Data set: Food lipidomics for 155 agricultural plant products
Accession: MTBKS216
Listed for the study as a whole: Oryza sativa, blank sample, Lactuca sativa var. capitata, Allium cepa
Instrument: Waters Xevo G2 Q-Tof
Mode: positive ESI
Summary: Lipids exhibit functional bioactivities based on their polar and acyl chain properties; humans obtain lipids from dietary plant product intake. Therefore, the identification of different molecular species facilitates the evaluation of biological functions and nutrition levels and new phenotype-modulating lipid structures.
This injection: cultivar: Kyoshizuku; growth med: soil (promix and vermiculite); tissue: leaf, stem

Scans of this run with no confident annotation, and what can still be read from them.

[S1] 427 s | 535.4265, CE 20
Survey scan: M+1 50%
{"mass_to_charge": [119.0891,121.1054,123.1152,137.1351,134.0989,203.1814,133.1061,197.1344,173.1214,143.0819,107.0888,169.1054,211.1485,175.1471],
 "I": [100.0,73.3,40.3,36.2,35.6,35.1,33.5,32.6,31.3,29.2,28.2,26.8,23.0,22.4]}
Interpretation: Ion formula probably C40H55+. This scan alone may not settle the call. Some main peaks are unassigned, so the spectrum may be mixed.

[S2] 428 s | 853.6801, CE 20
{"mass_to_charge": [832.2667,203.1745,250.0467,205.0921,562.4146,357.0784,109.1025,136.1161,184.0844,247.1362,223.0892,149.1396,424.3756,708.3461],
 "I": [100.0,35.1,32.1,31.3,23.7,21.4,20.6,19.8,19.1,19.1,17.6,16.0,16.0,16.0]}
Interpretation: Small ions: 149.1396 C5H17N4O+, 109.1025 C8H13+.

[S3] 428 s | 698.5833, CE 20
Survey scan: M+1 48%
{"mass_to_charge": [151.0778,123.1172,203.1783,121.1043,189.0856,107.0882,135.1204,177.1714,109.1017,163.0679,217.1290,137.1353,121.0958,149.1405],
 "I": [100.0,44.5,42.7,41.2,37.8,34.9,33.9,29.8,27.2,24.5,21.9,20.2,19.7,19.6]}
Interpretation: Small ions: 149.1405 C5H17N4O+, 123.1172 C9H15+, 109.1017 C8H13+.

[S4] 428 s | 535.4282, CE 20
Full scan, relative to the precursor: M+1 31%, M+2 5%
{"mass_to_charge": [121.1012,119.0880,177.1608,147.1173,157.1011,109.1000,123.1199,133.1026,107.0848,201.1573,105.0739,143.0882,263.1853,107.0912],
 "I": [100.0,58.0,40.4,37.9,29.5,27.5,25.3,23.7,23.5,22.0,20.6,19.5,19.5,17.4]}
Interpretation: Ion formula probably C40H55+. This scan alone may not settle the call. Some main peaks are unassigned, so the spectrum may be mixed.

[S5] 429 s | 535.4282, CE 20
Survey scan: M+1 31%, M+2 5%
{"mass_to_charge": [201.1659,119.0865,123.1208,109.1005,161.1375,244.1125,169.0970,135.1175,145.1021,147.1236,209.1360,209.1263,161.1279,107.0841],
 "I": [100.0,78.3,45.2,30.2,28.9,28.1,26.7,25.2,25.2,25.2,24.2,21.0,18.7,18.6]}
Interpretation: Ion formula probably C40H55+. This scan alone may not settle the call.
Assigned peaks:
  107.0841 C8H11+
  109.1005 C8H13+
  119.0865 C9H11+
  135.1175 C10H15+
  145.1021 C11H13+
  201.1659 C15H21+

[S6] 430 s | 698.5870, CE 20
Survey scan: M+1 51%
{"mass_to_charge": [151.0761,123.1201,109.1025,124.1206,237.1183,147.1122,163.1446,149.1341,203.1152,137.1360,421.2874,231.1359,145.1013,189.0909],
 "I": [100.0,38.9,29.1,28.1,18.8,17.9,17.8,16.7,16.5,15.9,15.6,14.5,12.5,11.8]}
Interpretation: Small ions: 149.1341 C11H17+, 109.1025 C8H13+.

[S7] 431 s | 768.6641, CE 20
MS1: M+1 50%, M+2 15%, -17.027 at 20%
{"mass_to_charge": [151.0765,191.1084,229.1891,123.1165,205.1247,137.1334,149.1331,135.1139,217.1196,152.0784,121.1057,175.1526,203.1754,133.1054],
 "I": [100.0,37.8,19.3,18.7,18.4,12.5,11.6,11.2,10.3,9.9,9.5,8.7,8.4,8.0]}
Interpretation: Ion formula probably C53H86NO2+.
Assigned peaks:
  123.1165 C9H15+
  137.1334 C10H17+
  149.1331 C11H17+
  151.0765 C9H11O2+
  191.1084 C12H15O2+

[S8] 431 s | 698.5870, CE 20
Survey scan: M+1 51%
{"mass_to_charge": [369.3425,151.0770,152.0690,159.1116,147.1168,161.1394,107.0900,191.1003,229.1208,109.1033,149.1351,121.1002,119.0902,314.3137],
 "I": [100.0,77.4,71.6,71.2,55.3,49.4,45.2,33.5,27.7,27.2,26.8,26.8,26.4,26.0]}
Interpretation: Small ions: 161.1394 C6H17N4O+.

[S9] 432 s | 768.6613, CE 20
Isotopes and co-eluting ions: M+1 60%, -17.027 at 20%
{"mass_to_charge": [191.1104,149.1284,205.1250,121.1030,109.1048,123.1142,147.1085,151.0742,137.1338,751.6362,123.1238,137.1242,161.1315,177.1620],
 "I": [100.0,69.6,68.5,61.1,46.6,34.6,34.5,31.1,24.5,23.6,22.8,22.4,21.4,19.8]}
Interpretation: Ion formula probably C53H86NO2+. This scan alone may not settle the call. Some main peaks are unassigned, so the spectrum may be mixed.

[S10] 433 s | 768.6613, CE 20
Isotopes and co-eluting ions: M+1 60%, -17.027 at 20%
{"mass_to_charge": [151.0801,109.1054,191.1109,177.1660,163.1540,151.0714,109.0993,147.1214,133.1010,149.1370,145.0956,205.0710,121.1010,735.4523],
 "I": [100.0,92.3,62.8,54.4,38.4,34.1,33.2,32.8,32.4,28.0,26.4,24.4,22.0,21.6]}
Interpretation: Ion formula probably C53H86NO2+. This scan alone may not settle the call. Some main peaks are unassigned, so the spectrum may be mixed.

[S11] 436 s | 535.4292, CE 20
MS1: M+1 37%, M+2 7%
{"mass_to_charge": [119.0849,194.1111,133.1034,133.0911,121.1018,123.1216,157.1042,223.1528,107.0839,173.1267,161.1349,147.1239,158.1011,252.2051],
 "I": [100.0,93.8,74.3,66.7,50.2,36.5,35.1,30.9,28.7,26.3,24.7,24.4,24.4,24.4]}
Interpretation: Ion formula probably C40H55+. This scan alone may not settle the call. Some main peaks are unassigned, so the spectrum may be mixed.

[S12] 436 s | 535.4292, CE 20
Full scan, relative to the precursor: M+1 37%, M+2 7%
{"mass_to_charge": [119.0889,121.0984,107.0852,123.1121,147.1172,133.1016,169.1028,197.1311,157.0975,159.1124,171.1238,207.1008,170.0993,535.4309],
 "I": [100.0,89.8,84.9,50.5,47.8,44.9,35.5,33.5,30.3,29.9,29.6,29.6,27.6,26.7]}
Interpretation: Ion formula probably C40H55+. This scan alone may not settle the call. Some main peaks are unassigned, so the spectrum may be mixed.

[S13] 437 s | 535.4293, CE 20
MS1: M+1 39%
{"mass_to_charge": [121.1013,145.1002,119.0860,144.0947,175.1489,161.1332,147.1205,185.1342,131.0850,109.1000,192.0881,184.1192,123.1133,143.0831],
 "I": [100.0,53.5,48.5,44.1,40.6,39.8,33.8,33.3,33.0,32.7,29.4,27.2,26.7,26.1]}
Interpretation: Ion formula probably C40H55+. This scan alone may not settle the call.
Assigned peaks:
  109.1000 C8H13+
  119.0860 C9H11+
  131.0850 C10H11+
  145.1002 C11H13+
  161.1332 C12H17+
  175.1489 C13H19+
  185.1342 C14H17+

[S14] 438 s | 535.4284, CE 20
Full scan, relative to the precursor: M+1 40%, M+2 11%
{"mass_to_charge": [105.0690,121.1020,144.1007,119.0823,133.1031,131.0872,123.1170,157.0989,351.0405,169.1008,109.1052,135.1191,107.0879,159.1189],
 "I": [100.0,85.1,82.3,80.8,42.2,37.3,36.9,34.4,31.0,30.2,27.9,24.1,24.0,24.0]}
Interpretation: Ion formula probably C40H55+. This scan alone may not settle the call. Some main peaks are unassigned, so the spectrum may be mixed.

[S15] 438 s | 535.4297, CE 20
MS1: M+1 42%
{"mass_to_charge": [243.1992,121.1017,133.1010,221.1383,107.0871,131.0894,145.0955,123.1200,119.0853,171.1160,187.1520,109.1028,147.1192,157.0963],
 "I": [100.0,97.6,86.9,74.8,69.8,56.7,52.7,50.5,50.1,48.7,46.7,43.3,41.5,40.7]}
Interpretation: Ion formula probably C40H55+. This scan alone may not settle the call. Some main peaks are unassigned, so the spectrum may be mixed.

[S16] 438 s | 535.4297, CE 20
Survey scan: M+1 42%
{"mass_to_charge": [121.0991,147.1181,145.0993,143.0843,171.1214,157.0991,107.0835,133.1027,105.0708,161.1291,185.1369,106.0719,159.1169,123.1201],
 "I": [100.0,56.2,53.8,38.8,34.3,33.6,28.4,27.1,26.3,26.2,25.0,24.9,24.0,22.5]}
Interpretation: Ion formula probably C40H55+. This scan alone may not settle the call. Some main peaks are unassigned, so the spectrum may be mixed.

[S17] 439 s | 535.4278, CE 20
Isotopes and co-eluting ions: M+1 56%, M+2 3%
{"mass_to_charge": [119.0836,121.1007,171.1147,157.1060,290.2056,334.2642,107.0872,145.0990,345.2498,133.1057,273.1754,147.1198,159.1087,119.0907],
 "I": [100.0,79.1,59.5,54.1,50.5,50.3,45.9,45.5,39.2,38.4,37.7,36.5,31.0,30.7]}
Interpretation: Ion formula probably C40H55+. This scan alone may not settle the call. Some main peaks are unassigned, so the spectrum may be mixed.

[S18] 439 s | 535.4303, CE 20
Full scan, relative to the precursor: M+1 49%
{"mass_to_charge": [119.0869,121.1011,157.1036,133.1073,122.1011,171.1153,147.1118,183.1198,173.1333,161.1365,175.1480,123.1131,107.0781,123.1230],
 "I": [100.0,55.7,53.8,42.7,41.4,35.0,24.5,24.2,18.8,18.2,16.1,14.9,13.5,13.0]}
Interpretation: Ion formula probably C40H55+. Some main peaks are unassigned, so the spectrum may be mixed.

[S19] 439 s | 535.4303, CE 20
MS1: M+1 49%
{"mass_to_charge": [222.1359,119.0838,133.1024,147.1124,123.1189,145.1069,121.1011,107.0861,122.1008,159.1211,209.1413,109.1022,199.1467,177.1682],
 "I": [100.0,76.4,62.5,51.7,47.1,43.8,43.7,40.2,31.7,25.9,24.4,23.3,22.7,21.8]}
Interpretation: Ion formula probably C40H55+. This scan alone may not settle the call. Some main peaks are unassigned, so the spectrum may be mixed.

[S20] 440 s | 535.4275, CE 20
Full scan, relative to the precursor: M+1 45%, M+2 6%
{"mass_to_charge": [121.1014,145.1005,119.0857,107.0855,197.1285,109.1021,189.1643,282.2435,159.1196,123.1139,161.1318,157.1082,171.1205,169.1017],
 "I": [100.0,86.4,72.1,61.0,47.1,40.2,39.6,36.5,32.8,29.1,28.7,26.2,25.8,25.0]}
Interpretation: Ion formula probably C40H55+. This scan alone may not settle the call. Some main peaks are unassigned, so the spectrum may be mixed.

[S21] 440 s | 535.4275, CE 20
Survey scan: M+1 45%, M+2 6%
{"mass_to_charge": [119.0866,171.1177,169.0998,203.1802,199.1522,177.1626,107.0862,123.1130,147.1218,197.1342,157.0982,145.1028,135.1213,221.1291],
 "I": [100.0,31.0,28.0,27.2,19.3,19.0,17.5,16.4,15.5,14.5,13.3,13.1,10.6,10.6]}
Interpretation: Ion formula probably C40H55+.
Assigned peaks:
  107.0862 C8H11+
  119.0866 C9H11+
  145.1028 C11H13+
  169.0998 C13H13+
  171.1177 C13H15+
  177.1626 C13H21+
  197.1342 C15H17+
  203.1802 C15H23+

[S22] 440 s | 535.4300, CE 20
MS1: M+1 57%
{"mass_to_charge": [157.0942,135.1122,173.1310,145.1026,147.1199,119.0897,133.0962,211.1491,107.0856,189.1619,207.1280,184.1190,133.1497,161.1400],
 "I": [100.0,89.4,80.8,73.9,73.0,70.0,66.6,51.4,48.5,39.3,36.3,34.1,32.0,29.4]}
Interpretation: Ion formula probably C40H55+. This scan alone may not settle the call. Some main peaks are unassigned, so the spectrum may be mixed.

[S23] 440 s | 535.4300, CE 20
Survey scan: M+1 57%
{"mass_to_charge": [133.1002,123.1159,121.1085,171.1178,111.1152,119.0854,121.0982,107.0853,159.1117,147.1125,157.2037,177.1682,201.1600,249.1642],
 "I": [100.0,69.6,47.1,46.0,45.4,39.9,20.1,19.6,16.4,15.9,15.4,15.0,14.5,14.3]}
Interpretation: Ion formula probably C40H55+. This scan alone may not settle the call.
Assigned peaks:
  107.0853 C8H11+
  111.1152 C8H15+
  119.0854 C9H11+
  123.1159 C9H15+
  133.1002 C10H13+
  171.1178 C13H15+
  249.1642 C19H21+

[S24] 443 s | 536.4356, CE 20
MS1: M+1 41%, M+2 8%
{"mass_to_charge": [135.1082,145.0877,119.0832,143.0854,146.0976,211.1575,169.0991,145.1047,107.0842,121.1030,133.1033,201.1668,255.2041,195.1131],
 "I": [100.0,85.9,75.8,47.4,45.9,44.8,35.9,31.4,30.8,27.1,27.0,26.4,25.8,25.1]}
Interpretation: Ion formula probably C40H55+. The selected precursor is its M+1 isotope peak.

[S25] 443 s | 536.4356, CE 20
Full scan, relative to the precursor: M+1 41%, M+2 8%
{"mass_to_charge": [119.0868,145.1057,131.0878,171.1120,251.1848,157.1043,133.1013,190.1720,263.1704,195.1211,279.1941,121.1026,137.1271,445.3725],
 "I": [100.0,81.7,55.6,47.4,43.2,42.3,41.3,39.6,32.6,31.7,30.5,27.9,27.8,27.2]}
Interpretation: Ion formula probably C40H55+. The selected precursor is its M+1 isotope peak.

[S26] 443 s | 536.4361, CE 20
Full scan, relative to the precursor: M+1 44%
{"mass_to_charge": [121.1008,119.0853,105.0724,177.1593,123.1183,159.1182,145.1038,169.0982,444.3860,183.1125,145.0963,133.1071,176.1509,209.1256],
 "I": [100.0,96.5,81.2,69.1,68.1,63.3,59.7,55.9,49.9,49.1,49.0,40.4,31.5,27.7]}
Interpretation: Ion formula probably C40H55+. The selected precursor is its M+1 isotope peak.

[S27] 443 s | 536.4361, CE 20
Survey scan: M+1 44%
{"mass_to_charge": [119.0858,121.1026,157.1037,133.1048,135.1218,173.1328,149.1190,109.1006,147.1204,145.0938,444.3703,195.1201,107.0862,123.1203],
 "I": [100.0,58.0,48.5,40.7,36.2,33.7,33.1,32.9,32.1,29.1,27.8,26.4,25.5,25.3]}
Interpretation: Ion formula probably C40H55+. The selected precursor is its M+1 isotope peak.

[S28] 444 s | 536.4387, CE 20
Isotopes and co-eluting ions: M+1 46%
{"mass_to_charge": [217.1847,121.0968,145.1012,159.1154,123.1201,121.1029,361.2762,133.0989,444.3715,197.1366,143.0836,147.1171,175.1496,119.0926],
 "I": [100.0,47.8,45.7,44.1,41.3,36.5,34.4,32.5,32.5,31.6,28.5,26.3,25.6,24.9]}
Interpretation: Ion formula probably C40H55+. The selected precursor is its M+1 isotope peak.

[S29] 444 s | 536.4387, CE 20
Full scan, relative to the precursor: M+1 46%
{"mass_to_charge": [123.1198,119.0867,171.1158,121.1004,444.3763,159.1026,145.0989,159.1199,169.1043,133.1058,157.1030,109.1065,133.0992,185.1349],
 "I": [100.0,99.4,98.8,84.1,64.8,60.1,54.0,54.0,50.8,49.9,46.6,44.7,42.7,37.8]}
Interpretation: Not annotated.
